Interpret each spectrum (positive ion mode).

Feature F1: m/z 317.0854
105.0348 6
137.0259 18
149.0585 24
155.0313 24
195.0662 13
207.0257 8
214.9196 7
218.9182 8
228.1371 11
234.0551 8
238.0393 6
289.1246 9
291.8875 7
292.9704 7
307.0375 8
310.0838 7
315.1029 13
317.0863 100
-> Tentative composition C13H17O9+. This ion alone may not settle the call. RT = 65 s

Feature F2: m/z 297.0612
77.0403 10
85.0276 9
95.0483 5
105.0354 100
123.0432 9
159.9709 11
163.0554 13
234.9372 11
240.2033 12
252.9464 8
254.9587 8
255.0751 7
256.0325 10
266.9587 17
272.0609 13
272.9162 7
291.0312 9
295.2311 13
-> Tentative composition C13H13O8+. A better scan would help confirm this. Much of the strong signal is not assigned to this ion. RT = 67 s

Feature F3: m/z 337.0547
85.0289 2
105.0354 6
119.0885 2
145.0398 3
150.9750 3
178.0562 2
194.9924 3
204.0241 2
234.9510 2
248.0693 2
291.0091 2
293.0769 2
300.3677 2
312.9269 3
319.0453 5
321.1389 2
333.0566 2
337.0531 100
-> Tentative composition C13H14NaO9+. This ion alone may not settle the call. RT = 68 s

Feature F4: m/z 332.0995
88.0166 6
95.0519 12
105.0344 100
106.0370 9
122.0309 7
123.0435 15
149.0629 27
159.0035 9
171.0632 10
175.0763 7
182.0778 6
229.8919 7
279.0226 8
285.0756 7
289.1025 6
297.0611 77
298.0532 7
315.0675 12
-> Ion C13H18NO9+, likely [M+NH4]+ of C13H14O9; structure open. A better scan would help confirm this. RT = 68 s.
Assigned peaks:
- 298.0532 C12H12NO8+ loss of CH6O
- 297.0611 C13H13O8+ loss of H2O + NH3
- 175.0763 C11H11O2+
- 123.0435 C7H7O2+
- 105.0344 C7H5O+
Chance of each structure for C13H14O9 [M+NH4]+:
- 2-benzoyloxy-3,4,5-trihydroxyhexanedioic acid, O=C(OC(C(=O)O)C(O)C(O)C(O)C(=O)O)c1ccccc1 (40%)
- O=C(OC(C(O)C(=O)O)C(O)C(O)C(=O)O)c1ccccc1 (in silico) (3%)
- something else (57%)

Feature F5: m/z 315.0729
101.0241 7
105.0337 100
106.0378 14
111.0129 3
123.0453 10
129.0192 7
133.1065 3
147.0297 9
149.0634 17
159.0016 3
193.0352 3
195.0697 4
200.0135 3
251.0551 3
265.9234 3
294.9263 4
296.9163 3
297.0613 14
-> [M+H]+ of C13H14O9; best candidate, uncertain: 2-benzoyloxy-3,4,5-trihydroxyhexanedioic acid, O=C(OC(C(=O)O)C(O)C(O)C(O)C(=O)O)c1ccccc1. RT = 69 s.
Assigned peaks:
- 297.0613 C13H13O8+ loss of H2O
- 147.0297 C5H7O5+
- 129.0192 C5H5O4+
- 123.0453 C7H7O2+
- 105.0337 C7H5O+
- 101.0241 C4H5O3+
Chance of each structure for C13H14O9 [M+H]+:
- 2-benzoyloxy-3,4,5-trihydroxyhexanedioic acid, O=C(OC(C(=O)O)C(O)C(O)C(O)C(=O)O)c1ccccc1 (62%)
- something else (38%)

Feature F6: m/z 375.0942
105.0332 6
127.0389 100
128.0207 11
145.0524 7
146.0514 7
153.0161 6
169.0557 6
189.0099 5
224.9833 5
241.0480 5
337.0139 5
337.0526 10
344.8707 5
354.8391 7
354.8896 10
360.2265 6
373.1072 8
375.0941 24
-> Ion C15H19O11+, likely [M+H]+ of C15H18O11; structure open. A better scan would help confirm this. RT = 69 s.
Assigned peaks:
- 375.0941 precursor
- 241.0480 C14H9O4+
- 127.0389 C6H7O3+
- 105.0332 C7H5O+

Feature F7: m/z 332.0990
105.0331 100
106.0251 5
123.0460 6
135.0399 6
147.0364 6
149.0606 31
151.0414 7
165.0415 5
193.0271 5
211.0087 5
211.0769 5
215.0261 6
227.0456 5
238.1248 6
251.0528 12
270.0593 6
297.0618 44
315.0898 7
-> Ion C13H18NO9+, likely [M+NH4]+ of C13H14O9; structure open. A better scan would help confirm this. RT = 69 s.
Assigned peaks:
- 297.0618 C13H13O8+ loss of H2O + NH3
- 270.0593 C11H12NO7+ loss of C2H6O2
- 251.0528 C12H11O6+ loss of CH7NO3
- 211.0087 C5H7O9+
- 149.0606 C9H9O2+
- 105.0331 C7H5O+
Chance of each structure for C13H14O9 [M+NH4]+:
- 2-benzoyloxy-3,4,5-trihydroxyhexanedioic acid, O=C(OC(C(=O)O)C(O)C(O)C(O)C(=O)O)c1ccccc1 (40%)
- O=C(OC(C(O)C(=O)O)C(O)C(O)C(=O)O)c1ccccc1 (in silico) (3%)
- something else (57%)

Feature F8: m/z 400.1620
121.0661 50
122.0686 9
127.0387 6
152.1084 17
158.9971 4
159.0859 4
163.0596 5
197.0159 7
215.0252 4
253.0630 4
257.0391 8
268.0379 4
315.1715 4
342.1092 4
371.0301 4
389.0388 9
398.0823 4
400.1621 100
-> The ion is C18H26NO9+. A better scan would help confirm this. RT = 70 s

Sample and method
Source: Citrus sinensis
MS platform: maXis 4G
Preparation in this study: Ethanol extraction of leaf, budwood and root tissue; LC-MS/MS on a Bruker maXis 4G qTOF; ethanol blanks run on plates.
Run details: genotype: rootstock Swingle; setting: orchard grove; disease rating: 3.5; material: Budwood; extract: ethanol; strain: Hamlin scion; health: Sick
Title: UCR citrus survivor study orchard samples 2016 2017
